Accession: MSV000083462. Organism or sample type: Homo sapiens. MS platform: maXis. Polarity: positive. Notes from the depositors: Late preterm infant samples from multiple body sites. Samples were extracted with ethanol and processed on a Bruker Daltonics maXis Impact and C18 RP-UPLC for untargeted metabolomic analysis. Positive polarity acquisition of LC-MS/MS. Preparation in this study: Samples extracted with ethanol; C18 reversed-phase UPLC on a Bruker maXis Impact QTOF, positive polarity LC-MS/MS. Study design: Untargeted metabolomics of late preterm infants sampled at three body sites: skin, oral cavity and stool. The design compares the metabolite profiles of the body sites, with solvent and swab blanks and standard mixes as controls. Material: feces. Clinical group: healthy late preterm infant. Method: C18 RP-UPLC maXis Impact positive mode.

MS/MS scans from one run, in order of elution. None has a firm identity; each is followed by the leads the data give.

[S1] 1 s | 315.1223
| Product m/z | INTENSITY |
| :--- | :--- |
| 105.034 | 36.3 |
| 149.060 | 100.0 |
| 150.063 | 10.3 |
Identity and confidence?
[M+H]+ of C18H18O5, probably Diethylene glycol dibenzoate, O=C(OCCOCCOC(=O)c1ccccc1)c1ccccc1. This scan alone may not settle the call. Estimated probability 0.74.
Structure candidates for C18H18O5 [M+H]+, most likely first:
  0.74 Diethylene glycol dibenzoate, O=C(OCCOCCOC(=O)c1ccccc1)c1ccccc1
  0.26 other
Annotated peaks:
  105.034: C7H5O+ benzoyl
  149.060: C9H9O2+

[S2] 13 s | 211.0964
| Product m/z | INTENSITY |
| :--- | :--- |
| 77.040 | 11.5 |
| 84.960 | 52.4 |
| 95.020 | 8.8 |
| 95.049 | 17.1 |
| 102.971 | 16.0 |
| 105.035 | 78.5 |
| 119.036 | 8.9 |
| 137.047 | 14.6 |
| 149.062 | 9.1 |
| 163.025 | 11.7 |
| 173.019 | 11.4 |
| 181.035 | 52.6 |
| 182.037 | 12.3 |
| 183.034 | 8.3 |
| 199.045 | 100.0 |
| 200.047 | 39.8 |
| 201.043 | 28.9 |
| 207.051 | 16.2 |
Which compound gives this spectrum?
Composition C11H15O4+; not identified further. Much of the strong signal is not assigned to this ion.

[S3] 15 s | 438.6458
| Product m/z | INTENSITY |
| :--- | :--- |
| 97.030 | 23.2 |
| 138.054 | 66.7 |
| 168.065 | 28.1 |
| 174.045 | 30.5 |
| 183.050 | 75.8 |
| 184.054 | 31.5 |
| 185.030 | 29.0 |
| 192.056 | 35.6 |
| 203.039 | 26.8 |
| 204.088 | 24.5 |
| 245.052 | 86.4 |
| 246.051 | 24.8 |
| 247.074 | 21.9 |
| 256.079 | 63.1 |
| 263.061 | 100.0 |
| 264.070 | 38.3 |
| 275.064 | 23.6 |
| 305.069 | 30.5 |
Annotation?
No formula scored well. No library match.

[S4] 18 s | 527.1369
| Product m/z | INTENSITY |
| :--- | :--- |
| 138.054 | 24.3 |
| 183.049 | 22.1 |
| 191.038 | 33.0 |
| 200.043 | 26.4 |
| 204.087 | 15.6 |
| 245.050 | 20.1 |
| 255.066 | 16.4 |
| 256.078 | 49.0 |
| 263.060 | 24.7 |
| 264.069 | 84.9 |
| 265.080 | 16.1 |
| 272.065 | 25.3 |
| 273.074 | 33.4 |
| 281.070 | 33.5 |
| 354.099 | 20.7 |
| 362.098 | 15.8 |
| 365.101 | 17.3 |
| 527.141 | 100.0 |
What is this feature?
Possibly a dimer of the ion at 264.069. Tentative formulas, best first: C22H27N2O11S+ (100% of fragment height). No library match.

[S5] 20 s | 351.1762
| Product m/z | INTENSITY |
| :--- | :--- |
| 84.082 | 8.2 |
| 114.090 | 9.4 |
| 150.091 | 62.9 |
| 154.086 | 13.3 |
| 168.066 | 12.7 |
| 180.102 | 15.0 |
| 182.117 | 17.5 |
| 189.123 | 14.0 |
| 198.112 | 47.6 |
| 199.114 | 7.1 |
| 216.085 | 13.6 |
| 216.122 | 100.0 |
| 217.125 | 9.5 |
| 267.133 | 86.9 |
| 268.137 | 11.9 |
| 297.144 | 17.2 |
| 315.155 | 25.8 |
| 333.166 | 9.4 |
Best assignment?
Ion C14H27N2O8+, likely [M+H]+ of C14H26N2O8; structure open. Estimated probability 0.98.
Annotated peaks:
  84.082: C5H10N+
  154.086: C8H12NO2+
  168.066: C8H10NO3+
  180.102: C10H14NO2+
  182.117: C10H16NO2+
  189.123: C8H17N2O3+
  198.112: C10H16NO3+
  315.155: C14H23N2O6+ (2 H2O lost)
  333.166: C14H25N2O7+ (H2O lost)

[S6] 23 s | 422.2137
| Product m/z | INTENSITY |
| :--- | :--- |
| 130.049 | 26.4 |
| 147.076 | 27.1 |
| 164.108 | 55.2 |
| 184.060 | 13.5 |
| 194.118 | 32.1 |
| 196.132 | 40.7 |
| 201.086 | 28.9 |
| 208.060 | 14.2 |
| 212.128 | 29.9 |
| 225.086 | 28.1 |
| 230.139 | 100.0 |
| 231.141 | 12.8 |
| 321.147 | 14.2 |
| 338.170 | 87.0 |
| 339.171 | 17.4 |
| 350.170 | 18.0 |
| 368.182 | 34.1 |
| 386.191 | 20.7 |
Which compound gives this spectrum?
Ion C17H32N3O9+, likely [M+H]+ of C17H31N3O9; structure open. Estimated probability 0.84.
Annotated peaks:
  130.049: C5H8NO3+
  147.076: C5H11N2O3+
  164.108: C10H14NO+
  184.060: C8H10NO4+
  194.118: C11H16NO2+
  196.132: C6H18N3O4+
  212.128: C11H18NO3+
  230.139: C11H20NO4+
  321.147: C16H21N2O5+
  368.182: C17H26N3O6+ (3 H2O lost)

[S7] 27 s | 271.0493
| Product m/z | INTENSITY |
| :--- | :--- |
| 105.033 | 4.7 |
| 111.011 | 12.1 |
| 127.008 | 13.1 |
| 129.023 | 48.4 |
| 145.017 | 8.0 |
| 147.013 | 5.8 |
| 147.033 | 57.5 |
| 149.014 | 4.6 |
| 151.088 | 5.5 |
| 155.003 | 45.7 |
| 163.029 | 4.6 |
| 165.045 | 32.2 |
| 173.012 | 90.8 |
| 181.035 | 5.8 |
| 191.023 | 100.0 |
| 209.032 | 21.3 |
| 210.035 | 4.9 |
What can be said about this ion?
Likely metal adduct ion. Estimated probability 0.62.

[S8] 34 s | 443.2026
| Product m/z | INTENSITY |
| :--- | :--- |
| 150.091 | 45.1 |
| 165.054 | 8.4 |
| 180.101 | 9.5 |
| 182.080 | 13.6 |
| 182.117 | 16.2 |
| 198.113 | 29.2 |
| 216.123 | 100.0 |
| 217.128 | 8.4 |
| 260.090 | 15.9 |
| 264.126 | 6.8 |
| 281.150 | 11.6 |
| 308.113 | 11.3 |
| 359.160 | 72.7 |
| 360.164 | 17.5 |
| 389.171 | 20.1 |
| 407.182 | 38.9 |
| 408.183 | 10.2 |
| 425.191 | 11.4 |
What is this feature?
Ion C20H31N2O9+, likely [M+H]+ of C20H30N2O9; structure open. Class: Carboxylic acids and derivatives. Estimated probability 0.83.
Structure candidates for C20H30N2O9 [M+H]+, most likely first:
  0.18 CC(C)C(NCC1(O)OCC(O)C(O)C1O)C(=O)NC(Cc1ccc(O)cc1)C(=O)O
  0.10 CC(C)C(NCC(=O)C(O)C(O)C(O)CO)C(=O)NC(Cc1ccc(O)cc1)C(=O)O (in silico)
  0.72 other
Annotated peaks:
  150.091: C9H12NO+
  198.113: C10H16NO3+
  216.123: C10H18NO4+
  264.126: C14H18NO4+
  281.150: C14H21N2O4+
  407.182: C20H27N2O7+ (2 H2O lost)
  425.191: C20H29N2O8+ (H2O lost)

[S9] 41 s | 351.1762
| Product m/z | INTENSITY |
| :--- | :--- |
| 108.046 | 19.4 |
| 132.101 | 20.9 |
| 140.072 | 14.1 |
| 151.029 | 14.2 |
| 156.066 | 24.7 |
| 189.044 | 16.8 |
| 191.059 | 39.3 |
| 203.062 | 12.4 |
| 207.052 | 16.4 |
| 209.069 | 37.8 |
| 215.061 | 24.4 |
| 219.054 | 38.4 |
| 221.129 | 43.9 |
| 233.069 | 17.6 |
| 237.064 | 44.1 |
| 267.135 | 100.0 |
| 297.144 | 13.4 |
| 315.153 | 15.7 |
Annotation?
Ion C14H27N2O8+, likely [M+H]+ of C14H26N2O8; structure open. Estimated probability 0.83.
Annotated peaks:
  108.046: C6H6NO+
  132.101: C6H14NO2+
  140.072: C7H10NO2+
  156.066: C7H10NO3+
  207.052: C7H11O7+
  221.129: C12H17N2O2+
  237.064: C8H13O8+
  267.135: C13H19N2O4+ (CH8O4 lost)

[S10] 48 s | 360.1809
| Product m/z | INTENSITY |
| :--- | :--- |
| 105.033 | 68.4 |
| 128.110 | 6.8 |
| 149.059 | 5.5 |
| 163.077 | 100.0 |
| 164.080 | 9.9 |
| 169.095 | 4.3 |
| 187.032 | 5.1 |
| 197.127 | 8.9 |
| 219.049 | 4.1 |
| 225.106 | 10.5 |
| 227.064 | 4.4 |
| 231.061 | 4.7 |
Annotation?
Composition C20H26NO5+; not identified further. This scan alone may not settle the call. Estimated probability 0.93.
Annotated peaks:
  105.033: C7H5O+
  163.077: C10H11O2+

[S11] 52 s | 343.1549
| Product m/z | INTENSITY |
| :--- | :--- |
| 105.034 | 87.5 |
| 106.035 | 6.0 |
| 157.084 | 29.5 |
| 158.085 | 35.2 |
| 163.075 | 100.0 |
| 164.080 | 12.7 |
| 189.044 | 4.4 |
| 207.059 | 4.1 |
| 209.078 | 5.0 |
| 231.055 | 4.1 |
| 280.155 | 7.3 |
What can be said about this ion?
[M+H]+ of C20H22O5; a weak lead is Di(propylene glycol) dibenzoate, CC(COCC(C)OC(=O)c1ccccc1)OC(=O)c1ccccc1 or something close to it. Estimated probability 0.52.
Structure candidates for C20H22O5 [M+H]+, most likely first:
  0.31 Di(propylene glycol) dibenzoate, CC(COCC(C)OC(=O)c1ccccc1)OC(=O)c1ccccc1
  0.18 2-(2-benzoyloxypropoxy)propyl benzoate, CC(COC(=O)c1ccccc1)OCC(C)OC(=O)c1ccccc1
  0.11 3-(3-benzoyloxypropoxy)propyl benzoate, O=C(OCCCOCCCOC(=O)c1ccccc1)c1ccccc1
  0.40 other
Annotated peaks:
  105.034: C7H5O+
  163.075: C10H11O2+

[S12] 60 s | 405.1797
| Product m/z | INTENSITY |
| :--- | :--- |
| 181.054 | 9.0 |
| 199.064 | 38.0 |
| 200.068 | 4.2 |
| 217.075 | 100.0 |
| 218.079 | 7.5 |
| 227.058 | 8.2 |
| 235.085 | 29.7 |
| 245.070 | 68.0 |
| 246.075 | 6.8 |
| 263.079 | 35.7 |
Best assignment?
Tentative formulas, best first: C19H25N4O6+ (100% of fragment height). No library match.

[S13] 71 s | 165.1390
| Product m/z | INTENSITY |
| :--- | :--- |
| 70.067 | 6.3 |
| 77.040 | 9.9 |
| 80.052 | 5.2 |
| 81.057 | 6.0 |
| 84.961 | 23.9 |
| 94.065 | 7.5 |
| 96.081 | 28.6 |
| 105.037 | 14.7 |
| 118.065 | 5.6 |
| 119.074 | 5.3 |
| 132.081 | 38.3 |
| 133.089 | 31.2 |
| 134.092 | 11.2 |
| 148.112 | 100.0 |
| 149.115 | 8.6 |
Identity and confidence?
Ion C10H17N2+, likely [M+H]+ of C10H16N2; structure open. Estimated probability 0.83.
Annotated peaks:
  70.067: C4H8N+ (C6H9N lost)
  77.040: C6H5+ (C4H12N2 lost)
  94.065: C6H8N+ (C4H9N lost)
  96.081: C6H10N+ (C4H7N lost)
  148.112: C10H14N+ (NH3 lost)

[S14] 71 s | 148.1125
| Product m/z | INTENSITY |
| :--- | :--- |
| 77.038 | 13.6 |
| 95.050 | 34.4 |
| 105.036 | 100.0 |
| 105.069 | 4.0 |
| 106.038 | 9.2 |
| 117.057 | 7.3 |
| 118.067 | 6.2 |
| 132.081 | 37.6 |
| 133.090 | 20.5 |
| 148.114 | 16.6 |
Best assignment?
Composition C10H14N+; not identified further. Much of the strong signal is not assigned to this ion.

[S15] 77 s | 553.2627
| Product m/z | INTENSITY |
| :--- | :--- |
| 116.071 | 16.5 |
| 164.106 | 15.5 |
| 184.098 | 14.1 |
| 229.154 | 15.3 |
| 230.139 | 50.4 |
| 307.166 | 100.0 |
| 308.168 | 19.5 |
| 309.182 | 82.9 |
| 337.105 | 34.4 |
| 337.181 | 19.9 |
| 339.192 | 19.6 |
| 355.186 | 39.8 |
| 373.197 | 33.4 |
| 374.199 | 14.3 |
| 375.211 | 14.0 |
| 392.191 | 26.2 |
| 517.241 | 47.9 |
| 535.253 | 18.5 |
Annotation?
Ion formula probably C23H41N2O13+. Estimated probability 0.52.
Annotated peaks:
  116.071: C5H10NO2+
  184.098: C9H14NO3+
  229.154: C11H21N2O3+
  230.139: C11H20NO4+
  309.182: C16H25N2O4+
  392.191: C17H30NO9+
  517.241: C23H37N2O11+ (2 H2O lost)
  535.253: C23H39N2O12+ (H2O lost)

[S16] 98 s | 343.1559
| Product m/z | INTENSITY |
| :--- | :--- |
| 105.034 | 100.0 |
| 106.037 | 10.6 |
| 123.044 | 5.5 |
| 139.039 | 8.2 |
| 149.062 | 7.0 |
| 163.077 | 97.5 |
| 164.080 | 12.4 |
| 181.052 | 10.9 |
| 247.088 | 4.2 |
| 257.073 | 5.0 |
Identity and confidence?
[M+H]+ of C20H22O5; best candidate, uncertain: Di(propylene glycol) dibenzoate, CC(COCC(C)OC(=O)c1ccccc1)OC(=O)c1ccccc1. Class: Benzene and substituted derivatives. Estimated probability 0.59.
Structure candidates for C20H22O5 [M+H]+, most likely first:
  0.59 Di(propylene glycol) dibenzoate, CC(COCC(C)OC(=O)c1ccccc1)OC(=O)c1ccccc1
  0.11 2-(2-benzoyloxypropoxy)propyl benzoate, CC(COC(=O)c1ccccc1)OCC(C)OC(=O)c1ccccc1
  0.10 3-(3-benzoyloxypropoxy)propyl benzoate, O=C(OCCCOCCCOC(=O)c1ccccc1)c1ccccc1
  0.09 2-(1-benzoyloxypropan-2-yloxy)propyl benzoate, CC(COC(=O)c1ccccc1)OC(C)COC(=O)c1ccccc1
  0.11 other
Annotated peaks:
  105.034: C7H5O+
  123.044: C7H7O2+
  139.039: C7H7O3+
  149.062: C9H9O2+
  163.077: C10H11O2+
  181.052: C9H9O4+

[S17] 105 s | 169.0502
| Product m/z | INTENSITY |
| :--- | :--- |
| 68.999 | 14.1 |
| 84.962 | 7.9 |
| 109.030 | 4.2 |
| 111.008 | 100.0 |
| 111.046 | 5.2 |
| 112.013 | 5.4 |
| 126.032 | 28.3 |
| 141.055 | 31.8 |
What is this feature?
[M+H]+ of C8H8O4; best candidate, uncertain: 2,6-Dimethoxyquinone, COC1=CC(=O)C=C(OC)C1=O. Class: Organooxygen compounds. Estimated probability 0.60.
Structure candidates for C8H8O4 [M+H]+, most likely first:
  0.60 2,6-Dimethoxyquinone, COC1=CC(=O)C=C(OC)C1=O
  0.14 2,5-Dimethoxy-1,4-benzoquinone, COC1=CC(=O)C(OC)=CC1=O
  0.05 4,5-dimethoxycyclohexa-3,5-diene-1,2-dione, COC1=CC(=O)C(=O)C=C1OC
  0.04 3,5-dimethoxycyclohexa-3,5-diene-1,2-dione, COC1=CC(=O)C(=O)C(OC)=C1
  0.17 other
Annotated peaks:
  109.030: C6H5O2+ (C2H4O2 lost)
  111.008: C5H3O3+ (C3H6O lost)
  111.046: C6H7O2+ (C2H2O2 lost)
  141.055: C7H9O3+ (CO lost)

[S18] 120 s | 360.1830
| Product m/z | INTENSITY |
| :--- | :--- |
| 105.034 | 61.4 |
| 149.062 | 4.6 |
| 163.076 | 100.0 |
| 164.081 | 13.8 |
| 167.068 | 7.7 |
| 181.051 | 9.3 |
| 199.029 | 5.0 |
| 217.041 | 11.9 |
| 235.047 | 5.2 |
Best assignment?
[M+NH4]+ of C20H22O5; best candidate, uncertain: Di(propylene glycol) dibenzoate, CC(COCC(C)OC(=O)c1ccccc1)OC(=O)c1ccccc1. Class: Benzene and substituted derivatives. Estimated probability 0.61.
Structure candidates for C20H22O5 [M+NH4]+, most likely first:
  0.61 Di(propylene glycol) dibenzoate, CC(COCC(C)OC(=O)c1ccccc1)OC(=O)c1ccccc1
  0.14 2-(2-benzoyloxypropoxy)propyl benzoate, CC(COC(=O)c1ccccc1)OCC(C)OC(=O)c1ccccc1
  0.06 2-(1-benzoyloxypropan-2-yloxy)propyl benzoate, CC(COC(=O)c1ccccc1)OC(C)COC(=O)c1ccccc1
  0.04 3-(3-benzoyloxypropoxy)propyl benzoate, O=C(OCCCOCCCOC(=O)c1ccccc1)c1ccccc1
  0.15 other
Annotated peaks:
  105.034: C7H5O+
  163.076: C10H11O2+
  181.051: C9H9O4+

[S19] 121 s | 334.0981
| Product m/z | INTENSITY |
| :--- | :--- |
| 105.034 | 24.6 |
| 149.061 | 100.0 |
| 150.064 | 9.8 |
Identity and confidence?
No formula scored well. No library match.

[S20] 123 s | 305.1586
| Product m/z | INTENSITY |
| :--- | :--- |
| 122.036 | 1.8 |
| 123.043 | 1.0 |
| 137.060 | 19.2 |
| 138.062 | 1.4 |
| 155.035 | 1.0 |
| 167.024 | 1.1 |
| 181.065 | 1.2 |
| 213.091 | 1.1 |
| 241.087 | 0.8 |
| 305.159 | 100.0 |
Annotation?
[M+Na]+ of C12H26O7, probably Hexaethylene glycol, OCCOCCOCCOCCOCCOCCO. Another ion of the same compound would help confirm this. Estimated probability 0.80.
Annotated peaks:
  137.060: C8H9O2+
  305.159: precursor

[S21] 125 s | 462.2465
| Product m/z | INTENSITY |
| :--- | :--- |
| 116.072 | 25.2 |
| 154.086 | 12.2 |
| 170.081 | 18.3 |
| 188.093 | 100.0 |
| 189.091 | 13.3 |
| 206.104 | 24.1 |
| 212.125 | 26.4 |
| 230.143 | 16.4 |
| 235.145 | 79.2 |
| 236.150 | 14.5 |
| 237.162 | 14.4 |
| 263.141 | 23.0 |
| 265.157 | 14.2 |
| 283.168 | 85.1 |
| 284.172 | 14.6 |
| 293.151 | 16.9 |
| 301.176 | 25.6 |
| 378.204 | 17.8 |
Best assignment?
Ion C20H36N3O9+, likely [M+H]+ of C20H35N3O9; structure open. Estimated probability 0.85.
Structure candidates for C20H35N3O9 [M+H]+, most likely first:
  0.07 CC(C)CC(NC(=O)C(C)NCC(=O)C(O)C(O)C(O)CO)C(=O)N1CCCC1C(=O)O (in silico)
  0.05 CCC(C)C(NC(=O)C(C)NCC(=O)C(O)C(O)C(O)CO)C(=O)N1CCCC1C(=O)O (in silico)
  0.88 other
Annotated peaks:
  116.072: C5H10NO2+
  170.081: C8H12NO3+
  188.093: C8H14NO4+
  206.104: C8H16NO5+
  212.125: C6H18N3O5+
  235.145: C13H19N2O2+
  237.162: C13H21N2O2+
  265.157: C14H21N2O3+
  283.168: C14H23N2O4+
  301.176: C14H25N2O5+
  378.204: C19H28N3O5+ (CH8O4 lost)

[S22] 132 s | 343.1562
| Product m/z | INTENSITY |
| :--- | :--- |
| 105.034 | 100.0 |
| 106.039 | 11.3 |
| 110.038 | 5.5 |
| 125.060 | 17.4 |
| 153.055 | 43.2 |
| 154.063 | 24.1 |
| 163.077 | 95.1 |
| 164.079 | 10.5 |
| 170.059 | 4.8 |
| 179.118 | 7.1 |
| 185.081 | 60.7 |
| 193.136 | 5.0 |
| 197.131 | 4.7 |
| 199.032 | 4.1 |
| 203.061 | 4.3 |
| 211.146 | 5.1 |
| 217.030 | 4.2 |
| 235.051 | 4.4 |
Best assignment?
Ion C20H23O5+, likely [M+H]+ of C20H22O5; structure open. Estimated probability 0.83.
Structure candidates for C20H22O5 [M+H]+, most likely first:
  0.30 Di(propylene glycol) dibenzoate, CC(COCC(C)OC(=O)c1ccccc1)OC(=O)c1ccccc1
  0.19 2-(2-benzoyloxypropoxy)propyl benzoate, CC(COC(=O)c1ccccc1)OCC(C)OC(=O)c1ccccc1
  0.10 3-(3-benzoyloxypropoxy)propyl benzoate, O=C(OCCCOCCCOC(=O)c1ccccc1)c1ccccc1
  0.06 2-(1-benzoyloxypropan-2-yloxy)propyl benzoate, CC(COC(=O)c1ccccc1)OC(C)COC(=O)c1ccccc1
  0.35 other
Annotated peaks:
  105.034: C7H5O+
  125.060: C7H9O2+
  153.055: C8H9O3+
  163.077: C10H11O2+
  185.081: C9H13O4+

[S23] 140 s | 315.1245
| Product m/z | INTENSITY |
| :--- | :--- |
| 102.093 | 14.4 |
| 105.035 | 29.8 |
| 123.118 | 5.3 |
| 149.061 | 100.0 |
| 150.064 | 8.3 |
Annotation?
[M+H]+ of C18H18O5; best candidate, uncertain: Diethylene glycol dibenzoate, O=C(OCCOCCOC(=O)c1ccccc1)c1ccccc1. Estimated probability 0.56.
Structure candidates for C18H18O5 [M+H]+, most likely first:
  0.56 Diethylene glycol dibenzoate, O=C(OCCOCCOC(=O)c1ccccc1)c1ccccc1
  0.44 other
Annotated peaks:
  105.035: C7H5O+
  149.061: C9H9O2+

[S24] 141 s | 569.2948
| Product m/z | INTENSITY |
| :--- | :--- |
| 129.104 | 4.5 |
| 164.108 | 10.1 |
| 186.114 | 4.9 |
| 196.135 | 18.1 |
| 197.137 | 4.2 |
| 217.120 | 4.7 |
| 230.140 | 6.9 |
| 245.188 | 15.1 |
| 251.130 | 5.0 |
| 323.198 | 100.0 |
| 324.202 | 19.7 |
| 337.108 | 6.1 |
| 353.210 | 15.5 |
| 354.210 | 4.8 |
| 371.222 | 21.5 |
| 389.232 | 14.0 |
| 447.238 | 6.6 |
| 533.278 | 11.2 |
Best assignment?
Precursor loses C6H12O6 to 389.232, C12H20O10 to 245.188. No formula scored well. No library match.

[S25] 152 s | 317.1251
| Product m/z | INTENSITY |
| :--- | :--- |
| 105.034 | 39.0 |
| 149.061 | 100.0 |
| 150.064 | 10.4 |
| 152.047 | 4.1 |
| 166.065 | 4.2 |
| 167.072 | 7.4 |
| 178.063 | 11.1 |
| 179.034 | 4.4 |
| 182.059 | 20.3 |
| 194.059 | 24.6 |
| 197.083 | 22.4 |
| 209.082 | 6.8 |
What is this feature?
Ion C14H21O8+, likely [M+H]+ of C14H20O8; structure open. This scan alone may not settle the call. Estimated probability 0.78.
Annotated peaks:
  105.034: C7H5O+
  149.061: C9H9O2+
  167.072: C9H11O3+
  197.083: C10H13O4+
  209.082: C11H13O4+
